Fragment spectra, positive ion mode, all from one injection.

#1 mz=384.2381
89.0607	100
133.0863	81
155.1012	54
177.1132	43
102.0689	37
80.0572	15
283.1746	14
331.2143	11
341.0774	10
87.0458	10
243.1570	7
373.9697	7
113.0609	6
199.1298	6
Ion formula probably C20H34NO6+. A better scan would help confirm this. It comes off at 3.2 min.

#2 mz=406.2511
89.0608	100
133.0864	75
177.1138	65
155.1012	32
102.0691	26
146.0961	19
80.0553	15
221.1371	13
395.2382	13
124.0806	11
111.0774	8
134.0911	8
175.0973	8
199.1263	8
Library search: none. No formula scored well. By mass alone: 146.0961 C10H12N+. It comes off at 3.2 min.

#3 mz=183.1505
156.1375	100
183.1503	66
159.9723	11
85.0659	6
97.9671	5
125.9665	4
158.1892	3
C10H19N2O+; most likely C10H18N2O as [M+H]+. No structure assigned. It comes off at 3.3 min.
Assigned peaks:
  183.1503: C10H19N2O+ precursor
  156.1375: C9H18NO+

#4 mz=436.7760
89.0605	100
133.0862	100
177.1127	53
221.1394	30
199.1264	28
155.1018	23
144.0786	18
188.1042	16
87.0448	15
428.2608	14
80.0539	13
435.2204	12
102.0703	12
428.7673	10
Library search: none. No formula scored well. By mass alone: 89.0605 C4H9O2+, 87.0448 C4H7O2+. Often a marker: 89.0605 (polyethylene glycol unit); isomers are possible. It comes off at 3.3 min.

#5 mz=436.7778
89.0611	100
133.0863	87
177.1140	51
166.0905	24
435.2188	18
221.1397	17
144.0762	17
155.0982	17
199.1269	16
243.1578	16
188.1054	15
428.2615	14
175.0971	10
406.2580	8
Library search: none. No formula scored well. By mass alone: 144.0762 C5H10N3O2+. It comes off at 3.3 min.

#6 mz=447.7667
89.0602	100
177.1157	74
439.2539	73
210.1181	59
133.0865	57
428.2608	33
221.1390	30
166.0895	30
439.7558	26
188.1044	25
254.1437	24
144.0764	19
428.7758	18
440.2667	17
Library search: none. No formula scored well. By mass alone: 89.0602 C4H9O2+. Often a marker: 89.0602 (polyethylene glycol unit); isomers are possible. It comes off at 3.3 min.

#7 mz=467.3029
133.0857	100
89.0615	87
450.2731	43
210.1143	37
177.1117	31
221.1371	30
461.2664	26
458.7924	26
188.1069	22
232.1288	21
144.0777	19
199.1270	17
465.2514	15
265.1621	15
Ion formula probably C26H43O7+. A better scan would help confirm this. Some main peaks are unassigned, so the spectrum may be mixed. It comes off at 3.3 min.

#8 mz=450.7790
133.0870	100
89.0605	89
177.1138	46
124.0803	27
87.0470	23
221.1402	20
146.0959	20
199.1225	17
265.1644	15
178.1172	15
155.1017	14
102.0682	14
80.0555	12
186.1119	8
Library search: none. No formula scored well. By mass alone: 146.0959 C10H12N+, 89.0605 C4H9O2+. Often a marker: 89.0605 (polyethylene glycol unit); isomers are possible. It comes off at 3.3 min.

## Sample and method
Organism: Homo sapiens
MS platform: maXis
Study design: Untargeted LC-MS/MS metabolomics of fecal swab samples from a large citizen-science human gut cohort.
Clinical group: healthy
Material: feces
Extract: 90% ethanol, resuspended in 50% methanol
Title: AmericanGut3K dataset
